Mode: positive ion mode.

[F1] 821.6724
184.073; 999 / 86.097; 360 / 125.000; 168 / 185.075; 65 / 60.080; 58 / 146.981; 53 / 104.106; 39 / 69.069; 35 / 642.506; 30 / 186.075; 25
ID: Ion formula probably C45H94N2O8P+. Estimated probability 0.79. RT = 8.1 min.
Peaks: 125.000 C2H6O4P+; 86.097 C5H12N+; 60.080 C3H10N+

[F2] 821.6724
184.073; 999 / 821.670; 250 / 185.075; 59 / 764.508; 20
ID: Ion formula probably C45H94N2O8P+. Estimated probability 0.82. RT = 8.1 min

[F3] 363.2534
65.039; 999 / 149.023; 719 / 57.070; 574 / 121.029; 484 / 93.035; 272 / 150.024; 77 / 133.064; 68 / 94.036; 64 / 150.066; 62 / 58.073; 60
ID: [M+H]+ of C22H34O4; a weak lead is Diisoheptyl phthalate, CC(C)CCCCOC(=O)c1ccccc1C(=O)OCCCCC(C)C or something close to it. Estimated probability 0.50. RT = 8.2 min.
Ranked candidates for C22H34O4 [M+H]+: 24% Diisoheptyl phthalate, CC(C)CCCCOC(=O)c1ccccc1C(=O)OCCCCC(C)C; 13% Diheptyl phthalate, CCCCCCCOC(=O)c1ccccc1C(=O)OCCCCCCC; 63% something else
Peaks: 149.023 C8H5O3+; 133.064 C9H9O+; 121.029 C7H5O2+; 65.039 C5H5+; 57.070 C4H9+

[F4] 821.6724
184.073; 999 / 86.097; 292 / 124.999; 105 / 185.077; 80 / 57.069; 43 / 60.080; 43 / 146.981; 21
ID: Ion formula probably C45H94N2O8P+. Estimated probability 0.79. RT = 8.2 min.
Peaks: 124.999 C2H6O4P+; 86.097 C5H12N+; 60.080 C3H10N+; 57.069 C4H9+

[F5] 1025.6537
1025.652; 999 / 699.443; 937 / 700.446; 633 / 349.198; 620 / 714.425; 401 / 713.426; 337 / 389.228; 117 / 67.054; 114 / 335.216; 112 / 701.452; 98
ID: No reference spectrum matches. No formula scored well. Small ions: 67.054 C5H7+. RT = 8.3 min

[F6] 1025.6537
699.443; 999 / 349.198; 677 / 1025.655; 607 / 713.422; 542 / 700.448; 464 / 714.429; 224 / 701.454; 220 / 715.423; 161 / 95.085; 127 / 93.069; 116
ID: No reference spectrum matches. No formula scored well. Small ions: 95.085 C7H11+. RT = 8.3 min

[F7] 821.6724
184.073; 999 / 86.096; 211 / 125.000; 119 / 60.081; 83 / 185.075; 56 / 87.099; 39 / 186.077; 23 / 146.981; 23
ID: Ion formula probably C45H94N2O8P+. Estimated probability 0.79. RT = 8.3 min.
Peaks: 125.000 C2H6O4P+; 86.096 C5H12N+; 60.081 C3H10N+

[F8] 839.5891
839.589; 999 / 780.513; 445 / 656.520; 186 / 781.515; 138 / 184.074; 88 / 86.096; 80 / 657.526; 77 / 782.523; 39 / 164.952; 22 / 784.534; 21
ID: Tentatively the lipid PC 38:6;O (C46H80NO9P, [M+NH4]+). Another ion of the same compound would help confirm this. Estimated probability 0.65. RT = 8.3 min.
Peaks: 839.589 precursor; 780.513 C43H75NO9P+; 656.520 C34H75NO8P+; 86.096 C5H12N+

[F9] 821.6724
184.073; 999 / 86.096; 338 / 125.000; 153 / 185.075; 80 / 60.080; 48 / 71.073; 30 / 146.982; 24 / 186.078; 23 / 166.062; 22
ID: Ion formula probably C45H94N2O8P+. Estimated probability 0.79. RT = 8.3 min.
Peaks: 125.000 C2H6O4P+; 86.096 C5H12N+; 60.080 C3H10N+

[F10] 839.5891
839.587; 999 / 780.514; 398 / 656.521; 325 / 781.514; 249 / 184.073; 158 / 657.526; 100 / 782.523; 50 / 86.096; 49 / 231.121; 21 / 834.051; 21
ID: Tentatively the lipid PC 38:6;O (C46H80NO9P, [M+NH4]+). Another ion of the same compound would help confirm this. Estimated probability 0.66. RT = 8.4 min.
Peaks: 839.587 precursor; 782.523 C42H75N2O9P+•; 781.514 C42H74N2O9P+; 780.514 C43H75NO9P+; 86.096 C5H12N+

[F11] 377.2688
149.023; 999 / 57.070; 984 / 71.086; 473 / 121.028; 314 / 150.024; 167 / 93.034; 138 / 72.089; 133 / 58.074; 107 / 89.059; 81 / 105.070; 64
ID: Likely formula C23H36O4 ([M+H]+, ion C23H37O4+). Estimated probability 0.94. RT = 8.5 min.
Ranked candidates for C23H36O4 [M+H]+: 12% CC(C)CCCCCOC(=O)c1ccccc1C(=O)OCCCCC(C)C (in silico); 88% something else
Peaks: 149.023 C8H5O3+; 121.028 C7H5O2+; 105.070 C8H9+; 93.034 C6H5O+; 71.086 C5H11+; 57.070 C4H9+

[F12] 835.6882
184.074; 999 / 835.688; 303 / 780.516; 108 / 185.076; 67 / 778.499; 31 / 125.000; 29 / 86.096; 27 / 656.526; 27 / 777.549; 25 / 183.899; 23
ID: The ion is C46H96N2O8P+. Estimated probability 0.99. RT = 8.5 min

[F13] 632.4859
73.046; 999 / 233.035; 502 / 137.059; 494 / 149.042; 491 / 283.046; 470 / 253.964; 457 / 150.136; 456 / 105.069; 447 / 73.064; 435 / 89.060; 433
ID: The ion is C36H67NNaO6+. Another ion of the same compound would help confirm this. RT = 8.6 min

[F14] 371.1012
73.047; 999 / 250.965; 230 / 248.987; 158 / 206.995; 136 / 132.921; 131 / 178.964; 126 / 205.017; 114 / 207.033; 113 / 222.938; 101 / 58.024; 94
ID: Likely siloxane background ion. Estimated probability 0.95. RT = 8.6 min

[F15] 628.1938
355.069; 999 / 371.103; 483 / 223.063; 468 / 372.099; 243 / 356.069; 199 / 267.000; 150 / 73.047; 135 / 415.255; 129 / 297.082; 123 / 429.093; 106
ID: Likely siloxane background ion. Estimated probability 0.95. RT = 8.6 min

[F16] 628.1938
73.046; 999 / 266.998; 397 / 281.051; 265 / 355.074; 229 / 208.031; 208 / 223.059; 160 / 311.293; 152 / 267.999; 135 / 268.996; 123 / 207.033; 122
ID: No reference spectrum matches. No formula scored well. RT = 8.6 min

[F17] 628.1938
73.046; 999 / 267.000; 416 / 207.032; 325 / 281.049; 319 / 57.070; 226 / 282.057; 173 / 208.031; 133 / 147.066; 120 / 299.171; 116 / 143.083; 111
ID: Likely siloxane background ion. Estimated probability 0.95. RT = 8.6 min

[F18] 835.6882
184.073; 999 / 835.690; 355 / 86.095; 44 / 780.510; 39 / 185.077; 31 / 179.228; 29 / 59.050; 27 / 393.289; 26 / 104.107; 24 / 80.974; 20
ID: The ion is C46H96N2O8P+. Estimated probability 0.99. RT = 8.6 min

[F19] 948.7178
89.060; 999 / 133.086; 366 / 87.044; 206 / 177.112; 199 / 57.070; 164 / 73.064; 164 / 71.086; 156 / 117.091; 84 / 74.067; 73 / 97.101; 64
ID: Likely formula C48H98O16 ([M+NH4]+, ion C48H102NO16+). Estimated probability 0.85. RT = 8.7 min.
Ranked candidates for C48H98O16 [M+NH4]+: 48% CCCCCCCCCCCCCCCCCCOCCOCCOCCOCCOCCOCCOCCOCCOCCOCCOCCOCCOCCOCCOCCO; 52% something else
Peaks: 177.112 C8H17O4+; 133.086 C6H13O3+; 117.091 C6H13O2+; 97.101 C7H13+; 89.060 C4H9O2+; 87.044 C4H7O2+; 73.064 C4H9O+; 71.086 C5H11+; 57.070 C4H9+

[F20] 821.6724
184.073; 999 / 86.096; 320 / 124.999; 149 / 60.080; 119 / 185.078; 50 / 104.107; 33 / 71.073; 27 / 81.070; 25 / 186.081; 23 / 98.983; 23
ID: Ion formula probably C45H94N2O8P+. Estimated probability 0.79. RT = 8.7 min.
Peaks: 124.999 C2H6O4P+; 86.096 C5H12N+; 60.080 C3H10N+

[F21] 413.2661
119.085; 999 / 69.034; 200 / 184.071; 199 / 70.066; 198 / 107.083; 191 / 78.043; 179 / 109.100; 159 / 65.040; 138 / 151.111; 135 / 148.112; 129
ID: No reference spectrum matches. No formula scored well. Small ions: 148.112 C10H14N+, 119.085 C9H11+, 70.066 C4H8N+, 69.034 C4H5O+. Commonly read as 70.066 (proline immonium), though other structures fit. RT = 8.7 min

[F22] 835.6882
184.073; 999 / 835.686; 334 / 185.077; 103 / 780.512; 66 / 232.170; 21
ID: Ion formula probably C46H96N2O8P+. Estimated probability 0.65. RT = 8.7 min

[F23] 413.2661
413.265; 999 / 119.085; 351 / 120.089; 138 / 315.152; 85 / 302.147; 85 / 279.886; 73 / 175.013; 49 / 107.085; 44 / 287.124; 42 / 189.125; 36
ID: Ion formula probably C24H38NaO4+. Estimated probability 0.64. RT = 8.7 min.
Peaks: 413.265 precursor; 287.124 C15H20NaO4+; 189.125 C11H18NaO+; 119.085 C9H11+; 107.085 C8H11+

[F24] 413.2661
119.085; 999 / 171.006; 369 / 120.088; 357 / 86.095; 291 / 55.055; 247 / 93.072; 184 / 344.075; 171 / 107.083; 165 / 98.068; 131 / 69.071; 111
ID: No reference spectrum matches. No formula scored well. Small ions: 119.085 C9H11+, 55.055 C4H7+. RT = 8.7 min

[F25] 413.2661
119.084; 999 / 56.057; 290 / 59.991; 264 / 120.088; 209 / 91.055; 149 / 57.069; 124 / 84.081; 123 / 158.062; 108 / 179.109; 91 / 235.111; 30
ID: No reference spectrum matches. No formula scored well. Small ions: 91.055 C7H7+, 84.081 C5H10N+. RT = 8.7 min

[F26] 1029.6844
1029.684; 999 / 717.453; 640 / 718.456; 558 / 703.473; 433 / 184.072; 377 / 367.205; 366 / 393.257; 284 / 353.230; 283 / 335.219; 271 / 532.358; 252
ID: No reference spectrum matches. No formula scored well. RT = 8.7 min

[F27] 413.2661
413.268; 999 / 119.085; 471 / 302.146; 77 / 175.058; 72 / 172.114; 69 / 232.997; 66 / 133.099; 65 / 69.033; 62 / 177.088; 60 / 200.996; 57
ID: Ion formula probably C24H38NaO4+. Estimated probability 0.73. RT = 8.7 min.
Peaks: 413.268 precursor; 177.088 C9H14NaO2+; 119.085 C9H11+; 69.033 C4H5O+

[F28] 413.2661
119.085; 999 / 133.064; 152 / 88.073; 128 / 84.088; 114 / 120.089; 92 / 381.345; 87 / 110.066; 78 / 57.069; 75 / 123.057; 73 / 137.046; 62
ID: Ion formula probably C24H38NaO4+. This scan alone may not settle the call. Estimated probability 0.83. RT = 8.7 min.
Peaks: 133.064 C9H9O+; 119.085 C9H11+; 57.069 C4H9+

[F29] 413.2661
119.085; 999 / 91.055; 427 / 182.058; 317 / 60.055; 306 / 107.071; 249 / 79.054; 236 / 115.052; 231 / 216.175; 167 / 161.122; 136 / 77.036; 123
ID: Ion formula probably C24H38NaO4+. Estimated probability 0.52. RT = 8.7 min.
Peaks: 182.058 C9H10O4+•; 119.085 C9H11+; 91.055 C7H7+; 79.054 C6H7+

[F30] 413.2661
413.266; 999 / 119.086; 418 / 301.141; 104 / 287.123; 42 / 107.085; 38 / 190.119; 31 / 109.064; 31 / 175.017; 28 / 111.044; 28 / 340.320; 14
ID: Ion formula probably C24H38NaO4+. Estimated probability 0.73. RT = 8.8 min.
Peaks: 413.266 precursor; 301.141 C16H22NaO4+; 119.086 C9H11+; 111.044 C6H7O2+; 109.064 C7H9O+; 107.085 C8H11+

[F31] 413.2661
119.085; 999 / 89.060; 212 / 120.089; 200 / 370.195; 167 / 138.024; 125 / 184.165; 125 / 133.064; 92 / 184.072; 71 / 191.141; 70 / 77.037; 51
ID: Ion formula probably C24H38NaO4+. Estimated probability 0.73. RT = 8.8 min.
Peaks: 191.141 C11H20NaO+; 133.064 C9H9O+; 119.085 C9H11+

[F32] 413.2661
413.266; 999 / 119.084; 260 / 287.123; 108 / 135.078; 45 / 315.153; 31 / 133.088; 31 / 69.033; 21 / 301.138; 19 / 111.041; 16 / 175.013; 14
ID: Ion formula probably C24H38NaO4+. Estimated probability 0.84. RT = 8.8 min.
Peaks: 413.266 precursor; 135.078 C7H12NaO+; 111.041 C4H8NaO2+; 69.033 C4H5O+

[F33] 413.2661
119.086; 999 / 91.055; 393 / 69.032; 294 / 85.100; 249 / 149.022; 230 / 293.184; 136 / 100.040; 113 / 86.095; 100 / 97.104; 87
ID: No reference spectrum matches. No formula scored well. Small ions: 119.086 C9H11+, 100.040 C4H6NO2+, 91.055 C7H7+, 85.100 C6H13+. Commonly read as 91.055 (benzyl or tropylium), though other structures fit. RT = 8.8 min

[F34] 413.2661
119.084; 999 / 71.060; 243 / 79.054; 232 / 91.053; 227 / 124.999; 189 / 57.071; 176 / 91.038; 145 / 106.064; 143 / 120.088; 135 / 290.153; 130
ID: Ion formula probably C24H38NaO4+. This scan alone may not settle the call. RT = 8.8 min

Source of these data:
Organism: Tunicata
MS platform: 6545 Q-TOF LC/MS
Preparation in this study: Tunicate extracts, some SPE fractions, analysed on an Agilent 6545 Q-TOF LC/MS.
Material: tunicate
Method: Agilent 6545 Q-TOF LC/MS
Study: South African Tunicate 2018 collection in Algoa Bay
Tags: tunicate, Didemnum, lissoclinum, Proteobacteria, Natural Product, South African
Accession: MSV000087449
